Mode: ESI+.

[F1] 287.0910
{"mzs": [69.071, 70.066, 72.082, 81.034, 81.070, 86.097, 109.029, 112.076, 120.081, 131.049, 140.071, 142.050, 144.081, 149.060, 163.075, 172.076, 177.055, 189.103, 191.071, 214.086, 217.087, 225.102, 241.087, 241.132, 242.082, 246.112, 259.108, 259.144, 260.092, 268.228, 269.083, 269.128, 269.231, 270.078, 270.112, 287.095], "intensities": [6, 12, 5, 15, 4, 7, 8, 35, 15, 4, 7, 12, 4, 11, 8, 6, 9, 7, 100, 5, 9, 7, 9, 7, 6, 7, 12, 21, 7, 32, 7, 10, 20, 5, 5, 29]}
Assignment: Small ions: 142.050 C6H8NO3+, 140.071 C7H10NO2+, 120.081 C8H10N+, 112.076 C6H10NO+, 109.029 C6H5O2+, 86.097 C5H12N+, 81.034 C5H5O+, 70.066 C4H8N+, 69.071 C5H9+. Possible markers: 120.081 (phenylalanine immonium). No confident formula. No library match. Retention 540 s.

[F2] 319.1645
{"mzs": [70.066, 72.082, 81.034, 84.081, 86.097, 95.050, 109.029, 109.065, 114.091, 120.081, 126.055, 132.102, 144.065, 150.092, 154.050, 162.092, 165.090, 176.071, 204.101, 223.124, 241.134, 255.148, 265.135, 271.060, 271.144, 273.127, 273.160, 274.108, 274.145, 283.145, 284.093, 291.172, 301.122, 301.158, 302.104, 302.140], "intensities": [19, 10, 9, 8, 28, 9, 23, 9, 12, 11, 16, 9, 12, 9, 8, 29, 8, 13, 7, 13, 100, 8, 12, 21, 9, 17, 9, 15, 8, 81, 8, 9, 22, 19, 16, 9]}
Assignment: Mass differences fit 2 H2O to 283.145, C2H7N to 274.108, 3 H2O to 265.135. Tentative formulas, best first: C17H23N2O4+ (score 0.90, explains 73%). If right, neutral C17H22N2O4, [M+H]+. Under C17H23N2O4+: fragments: 302.140 C17H20NO4+, 291.172 C16H23N2O3+, 283.145 C17H19N2O2+, 274.145 C16H20NO3+, 274.108 C15H16NO4+, 273.160 C16H21N2O2+, 265.135 C17H17N2O+, 241.134 C15H17N2O+, 223.124 C15H15N2+, 176.071 C10H10NO2+, 162.092 C10H12NO+, 154.050 C7H8NO3+, 150.092 C9H12NO+, 144.065 C6H10NO3+, 132.102 C6H14NO2+, 126.055 C6H8NO2+, 120.081 C8H10N+, 114.091 C6H12NO+, 109.065 C7H9O+, 109.029 C6H5O2+, 95.050 C6H7O+, 86.097 C5H12N+, 84.081 C5H10N+, 81.034 C5H5O+, 72.082 C4H10N+, 70.066 C4H8N+. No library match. Retention 540 s.

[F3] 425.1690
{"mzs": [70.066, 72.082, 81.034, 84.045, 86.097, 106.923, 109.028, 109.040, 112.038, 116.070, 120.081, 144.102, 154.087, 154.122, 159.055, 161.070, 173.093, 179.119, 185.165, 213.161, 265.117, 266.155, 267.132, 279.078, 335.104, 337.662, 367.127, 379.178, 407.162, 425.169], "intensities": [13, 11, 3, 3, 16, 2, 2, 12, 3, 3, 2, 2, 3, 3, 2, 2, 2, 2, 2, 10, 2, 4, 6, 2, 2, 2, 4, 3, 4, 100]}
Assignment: C21H26N2NaO6+; most likely C21H26N2O6 as [M+Na]+. No structure assigned. This ion alone may not settle the call. Retention 541 s.
Annotated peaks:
70.066 = C4H8N+
72.082 = C4H10N+
81.034 = C5H5O+
84.045 = C4H6NO+
86.097 = C5H12N+
109.028 = C6H5O2+
109.040 = C5H5N2O+
116.070 = C5H10NO2+
120.081 = C8H10N+
154.087 = C8H12NO2+
154.122 = C7H17NNaO+
159.055 = C9H7N2O+
161.070 = C7H10N2NaO+
173.093 = C7H13N2O3+
179.119 = C10H15N2O+
265.117 = C11H18N2NaO4+
266.155 = C18H20NO+
267.132 = C11H20N2NaO4+
367.127 = C18H20N2NaO5+ loss of C3H6O
425.169 = C21H26N2NaO6+ (precursor)

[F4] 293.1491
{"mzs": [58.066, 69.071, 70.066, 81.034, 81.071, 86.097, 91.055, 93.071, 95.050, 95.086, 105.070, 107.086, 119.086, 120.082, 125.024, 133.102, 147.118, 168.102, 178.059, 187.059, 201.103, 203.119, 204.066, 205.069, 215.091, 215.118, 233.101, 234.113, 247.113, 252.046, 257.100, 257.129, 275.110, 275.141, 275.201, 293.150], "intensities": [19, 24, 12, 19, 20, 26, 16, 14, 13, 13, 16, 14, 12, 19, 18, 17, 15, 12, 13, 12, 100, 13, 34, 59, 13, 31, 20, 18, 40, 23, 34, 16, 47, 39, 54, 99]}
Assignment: Best ion formula, uncertain: C15H21N2O4+. A better scan would help confirm this. Retention 541 s.
Annotated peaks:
58.066 = C3H8N+
69.071 = C5H9+
70.066 = C4H8N+
81.034 = C5H5O+
81.071 = C6H9+
86.097 = C5H12N+
91.055 = C7H7+
93.071 = C7H9+
95.050 = C6H7O+
95.086 = C7H11+
105.070 = C8H9+
107.086 = C8H11+
119.086 = C9H11+
120.082 = C8H10N+
125.024 = C6H5O3+
133.102 = C10H13+
147.118 = C11H15+
168.102 = C9H14NO2+
201.103 = C12H13N2O+ loss of C3H8O3
203.119 = C12H15N2O+ loss of C3H6O3
204.066 = C11H10NO3+ loss of C4H11NO
215.118 = C13H15N2O+ loss of C2H6O3
234.113 = C13H16NO3+ loss of C2H5NO
275.141 = C15H19N2O3+ loss of H2O
293.150 = C15H21N2O4+ (precursor)

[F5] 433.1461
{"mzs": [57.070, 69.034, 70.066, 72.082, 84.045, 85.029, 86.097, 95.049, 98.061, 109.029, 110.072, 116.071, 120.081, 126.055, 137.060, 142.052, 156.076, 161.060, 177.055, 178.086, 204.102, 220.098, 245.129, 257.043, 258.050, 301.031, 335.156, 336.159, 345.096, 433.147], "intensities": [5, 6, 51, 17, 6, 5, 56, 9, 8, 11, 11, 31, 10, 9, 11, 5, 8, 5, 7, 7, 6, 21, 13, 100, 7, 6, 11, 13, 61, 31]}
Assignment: Small ions: 126.055 C6H8NO2+, 120.081 C8H10N+, 116.071 C5H10NO2+, 110.072 C5H8N3+, 109.029 C6H5O2+, 98.061 C5H8NO+, 95.049 C6H7O+, 86.097 C5H12N+, 85.029 C4H5O2+, 84.045 C4H6NO+, 72.082 C4H10N+, 70.066 C4H8N+, 69.034 C4H5O+, 57.070 C4H9+. Possible markers: 86.097 (leucine or isoleucine immonium), 70.066 (proline immonium). Tentative formulas, best first: C18H21N6O7+ (score 0.39, explains 92%); C18H29N2O6S2+ (score 0.19, explains 93%). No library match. Retention 542 s.

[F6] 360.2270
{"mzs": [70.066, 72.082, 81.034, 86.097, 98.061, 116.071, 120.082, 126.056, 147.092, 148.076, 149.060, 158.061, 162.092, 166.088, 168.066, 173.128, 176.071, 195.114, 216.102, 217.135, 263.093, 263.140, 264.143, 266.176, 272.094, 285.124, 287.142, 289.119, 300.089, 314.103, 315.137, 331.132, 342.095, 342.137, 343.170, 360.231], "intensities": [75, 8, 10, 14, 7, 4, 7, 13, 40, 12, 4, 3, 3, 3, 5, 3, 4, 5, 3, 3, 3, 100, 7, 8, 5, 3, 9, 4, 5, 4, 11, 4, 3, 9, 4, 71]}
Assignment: Small ions: 147.092 C9H11N2+, 126.056 C6H8NO2+, 120.082 C8H10N+, 98.061 C5H8NO+, 86.097 C5H12N+, 81.034 C5H5O+, 72.082 C4H10N+, 70.066 C4H8N+. Possible markers: 70.066 (proline immonium). Tentative formulas, best first: C20H30N3O3+ (score 0.11, explains 75%). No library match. Retention 542 s.

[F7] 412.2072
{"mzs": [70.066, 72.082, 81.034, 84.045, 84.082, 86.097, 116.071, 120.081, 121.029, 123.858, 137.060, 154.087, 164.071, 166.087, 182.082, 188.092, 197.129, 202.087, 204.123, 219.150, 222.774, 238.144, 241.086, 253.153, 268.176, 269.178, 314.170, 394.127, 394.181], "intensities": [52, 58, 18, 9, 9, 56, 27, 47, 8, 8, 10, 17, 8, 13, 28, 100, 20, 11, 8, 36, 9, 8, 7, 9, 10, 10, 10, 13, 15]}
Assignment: Best ion formula, uncertain: C19H30N3O7+. Retention 543 s.
Annotated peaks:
70.066 = C4H8N+
72.082 = C4H10N+
81.034 = C5H5O+
84.045 = C4H6NO+
84.082 = C5H10N+
86.097 = C5H12N+
116.071 = C5H10NO2+
120.081 = C8H10N+
121.029 = C7H5O2+
137.060 = C8H9O2+
154.087 = C8H12NO2+
164.071 = C9H10NO2+
166.087 = C9H12NO2+
182.082 = C9H12NO3+
188.092 = C8H14NO4+
197.129 = C10H17N2O2+
202.087 = C12H12NO2+
219.150 = C13H19N2O+
238.144 = C13H20NO3+
268.176 = C11H26NO6+
269.178 = C18H23NO+•

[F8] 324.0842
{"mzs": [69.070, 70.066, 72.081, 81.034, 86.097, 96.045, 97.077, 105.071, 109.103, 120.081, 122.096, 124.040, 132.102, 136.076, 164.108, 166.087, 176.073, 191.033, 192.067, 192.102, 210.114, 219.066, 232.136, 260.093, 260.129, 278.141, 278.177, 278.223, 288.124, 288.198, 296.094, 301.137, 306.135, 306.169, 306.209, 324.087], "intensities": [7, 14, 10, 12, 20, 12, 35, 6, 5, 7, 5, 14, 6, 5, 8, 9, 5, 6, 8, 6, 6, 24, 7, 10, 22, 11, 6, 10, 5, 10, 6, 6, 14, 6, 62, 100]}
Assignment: Best ion formula, uncertain: C16H15NNaO5+. This ion alone may not settle the call. Retention 543 s.

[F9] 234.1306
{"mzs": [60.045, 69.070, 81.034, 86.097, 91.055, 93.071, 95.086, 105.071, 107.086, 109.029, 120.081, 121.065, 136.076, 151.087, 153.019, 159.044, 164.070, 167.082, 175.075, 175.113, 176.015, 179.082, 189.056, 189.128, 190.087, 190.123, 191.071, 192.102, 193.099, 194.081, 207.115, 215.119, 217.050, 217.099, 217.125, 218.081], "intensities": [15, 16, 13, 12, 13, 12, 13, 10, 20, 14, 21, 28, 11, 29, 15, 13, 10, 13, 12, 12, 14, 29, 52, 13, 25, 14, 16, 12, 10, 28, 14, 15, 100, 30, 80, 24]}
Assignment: Small ions: 120.081 C8H10N+, 107.086 C8H11+, 105.071 C8H9+, 95.086 C7H11+, 93.071 C7H9+, 91.055 C7H7+, 69.070 C5H9+. Possible markers: 120.081 (phenylalanine immonium). No confident formula. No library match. Retention 543 s.

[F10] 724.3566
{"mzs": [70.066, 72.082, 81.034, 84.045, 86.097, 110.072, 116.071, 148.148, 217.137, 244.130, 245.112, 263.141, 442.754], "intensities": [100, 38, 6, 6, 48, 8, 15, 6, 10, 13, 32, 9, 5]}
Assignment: Small ions: 116.071 C5H10NO2+, 110.072 C5H8N3+, 86.097 C5H12N+, 84.045 C4H6NO+, 81.034 C5H5O+, 72.082 C4H10N+, 70.066 C4H8N+. Possible markers: 86.097 (leucine or isoleucine immonium), 70.066 (proline immonium). No confident formula. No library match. Retention 544 s.

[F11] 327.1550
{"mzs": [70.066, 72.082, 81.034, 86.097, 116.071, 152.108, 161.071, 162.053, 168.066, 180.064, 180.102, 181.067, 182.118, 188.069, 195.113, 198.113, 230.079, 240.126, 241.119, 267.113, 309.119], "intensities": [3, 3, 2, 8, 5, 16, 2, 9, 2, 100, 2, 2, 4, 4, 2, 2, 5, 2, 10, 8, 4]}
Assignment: Best ion formula, uncertain: C15H23N2O6+. Retention 544 s.
Annotated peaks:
86.097 = C5H12N+
116.071 = C5H10NO2+
152.108 = C9H14NO+
241.119 = C11H17N2O4+ loss of C4H6O2

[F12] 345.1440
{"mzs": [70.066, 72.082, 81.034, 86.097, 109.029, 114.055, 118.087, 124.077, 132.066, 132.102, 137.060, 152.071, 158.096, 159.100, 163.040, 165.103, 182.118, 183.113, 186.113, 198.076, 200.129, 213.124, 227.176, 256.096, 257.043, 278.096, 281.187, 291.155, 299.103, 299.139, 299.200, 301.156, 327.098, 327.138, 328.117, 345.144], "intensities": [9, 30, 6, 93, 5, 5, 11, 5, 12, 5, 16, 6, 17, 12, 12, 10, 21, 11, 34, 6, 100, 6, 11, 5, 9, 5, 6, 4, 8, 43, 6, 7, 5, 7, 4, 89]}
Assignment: Best ion formula, uncertain: C18H21N2O5+. Retention 544 s.
Annotated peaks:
70.066 = C4H8N+
72.082 = C4H10N+
81.034 = C5H5O+
86.097 = C5H12N+
109.029 = C6H5O2+
114.055 = C5H8NO2+
118.087 = C5H12NO2+
124.077 = C7H10NO+
132.066 = C5H10NO3+
132.102 = C6H14NO2+
137.060 = C8H9O2+
152.071 = C8H10NO2+
158.096 = C11H12N+
163.040 = C9H7O3+
165.103 = C9H13N2O+
182.118 = C10H16NO2+
183.113 = C9H15N2O2+
186.113 = C9H16NO3+
213.124 = C10H17N2O3+
299.103 = C16H15N2O4+ loss of C2H6O
299.139 = C17H19N2O3+ loss of CH2O2
301.156 = C17H21N2O3+ loss of CO2
345.144 = C18H21N2O5+ (precursor)

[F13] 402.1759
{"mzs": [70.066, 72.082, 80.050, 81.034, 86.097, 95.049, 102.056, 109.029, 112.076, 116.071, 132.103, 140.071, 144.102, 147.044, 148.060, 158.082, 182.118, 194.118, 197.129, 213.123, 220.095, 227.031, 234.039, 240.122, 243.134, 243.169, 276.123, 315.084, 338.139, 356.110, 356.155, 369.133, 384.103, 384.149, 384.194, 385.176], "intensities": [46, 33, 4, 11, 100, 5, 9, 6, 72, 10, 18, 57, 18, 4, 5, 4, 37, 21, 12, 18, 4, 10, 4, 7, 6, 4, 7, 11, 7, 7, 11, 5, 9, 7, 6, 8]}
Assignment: Small ions: 140.071 C7H10NO2+, 132.103 C6H14NO2+, 116.071 C5H10NO2+, 112.076 C6H10NO+, 109.029 C6H5O2+, 102.056 C4H8NO2+, 95.049 C6H7O+, 86.097 C5H12N+, 81.034 C5H5O+, 72.082 C4H10N+, 70.066 C4H8N+. Possible markers: 86.097 (leucine or isoleucine immonium), 70.066 (proline immonium). No confident formula. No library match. Retention 545 s.

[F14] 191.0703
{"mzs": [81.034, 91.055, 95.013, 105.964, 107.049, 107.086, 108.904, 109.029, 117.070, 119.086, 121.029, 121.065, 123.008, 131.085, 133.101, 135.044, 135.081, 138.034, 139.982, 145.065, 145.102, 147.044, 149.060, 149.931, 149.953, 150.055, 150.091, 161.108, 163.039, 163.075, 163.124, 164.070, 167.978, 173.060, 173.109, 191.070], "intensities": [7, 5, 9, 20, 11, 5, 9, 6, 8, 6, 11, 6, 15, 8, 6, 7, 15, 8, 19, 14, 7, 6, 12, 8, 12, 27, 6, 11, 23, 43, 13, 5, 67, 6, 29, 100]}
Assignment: Best ion formula, uncertain: C11H11O3+. Retention 545 s.

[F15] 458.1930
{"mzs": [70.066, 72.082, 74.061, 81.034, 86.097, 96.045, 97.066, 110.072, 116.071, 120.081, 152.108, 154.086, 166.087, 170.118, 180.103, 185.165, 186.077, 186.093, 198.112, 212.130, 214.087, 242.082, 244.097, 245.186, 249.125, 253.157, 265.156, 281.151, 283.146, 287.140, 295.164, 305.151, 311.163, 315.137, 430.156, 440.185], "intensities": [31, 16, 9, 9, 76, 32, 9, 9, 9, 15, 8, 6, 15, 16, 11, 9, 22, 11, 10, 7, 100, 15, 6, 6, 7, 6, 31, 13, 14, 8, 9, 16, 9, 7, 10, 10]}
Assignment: Best ion formula, uncertain: C23H28N3O7+. Retention 546 s.
Annotated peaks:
70.066 = C4H8N+
72.082 = C4H10N+
74.061 = C3H8NO+
81.034 = C5H5O+
86.097 = C5H12N+
96.045 = C5H6NO+
97.066 = C6H9O+
110.072 = C5H8N3+
116.071 = C5H10NO2+
120.081 = C8H10N+
152.108 = C9H14NO+
154.086 = C8H12NO2+
166.087 = C9H12NO2+
170.118 = C9H16NO2+
180.103 = C10H14NO2+
185.165 = C10H21N2O+
186.077 = C8H12NO4+
186.093 = C12H12NO+
198.112 = C10H16NO3+
212.130 = C11H18NO3+
214.087 = C13H12NO2+
242.082 = C14H12NO3+
244.097 = C14H14NO3+
249.125 = C13H17N2O3+
265.156 = C14H21N2O3+
281.151 = C14H21N2O4+
283.146 = C17H19N2O2+
287.140 = C16H19N2O3+
305.151 = C16H21N2O4+
440.185 = C23H26N3O6+ loss of H2O

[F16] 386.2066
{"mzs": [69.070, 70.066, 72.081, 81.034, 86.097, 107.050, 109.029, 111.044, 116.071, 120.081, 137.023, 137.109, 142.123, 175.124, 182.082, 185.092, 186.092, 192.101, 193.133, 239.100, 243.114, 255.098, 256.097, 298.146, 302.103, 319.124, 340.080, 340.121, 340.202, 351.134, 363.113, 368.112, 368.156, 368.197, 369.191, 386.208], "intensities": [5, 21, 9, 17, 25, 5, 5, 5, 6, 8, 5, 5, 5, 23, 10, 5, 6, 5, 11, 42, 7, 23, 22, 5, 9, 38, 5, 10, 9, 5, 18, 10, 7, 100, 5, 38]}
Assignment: C21H28N3O4+; most likely C21H27N3O4 as [M+H]+. No structure assigned. Retention 546 s.
Annotated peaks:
69.070 = C5H9+
70.066 = C4H8N+
72.081 = C4H10N+
81.034 = C5H5O+
86.097 = C5H12N+
107.050 = C7H7O+
109.029 = C6H5O2+
111.044 = C6H7O2+
116.071 = C5H10NO2+
120.081 = C8H10N+
137.023 = C7H5O3+
142.123 = C8H16NO+
175.124 = C11H15N2+
182.082 = C9H12NO3+
185.092 = C8H13N2O3+
186.092 = C12H12NO+
193.133 = C11H17N2O+
243.114 = C14H15N2O2+
298.146 = C18H20NO3+ loss of C3H8N2O
368.197 = C21H26N3O3+ loss of H2O
386.208 = C21H28N3O4+ (precursor)

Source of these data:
Source given for the study: cereal vinegar sediment (food)
Acquired on: Q Exactive HF-X
Study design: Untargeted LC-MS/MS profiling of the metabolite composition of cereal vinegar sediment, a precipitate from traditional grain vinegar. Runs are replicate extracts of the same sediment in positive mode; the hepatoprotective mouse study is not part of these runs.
Sample metadata: extract: 80% methanol; material: cereal vinegar sediment; method: positive mode, HSS T3, Q Exactive HF-X
Title: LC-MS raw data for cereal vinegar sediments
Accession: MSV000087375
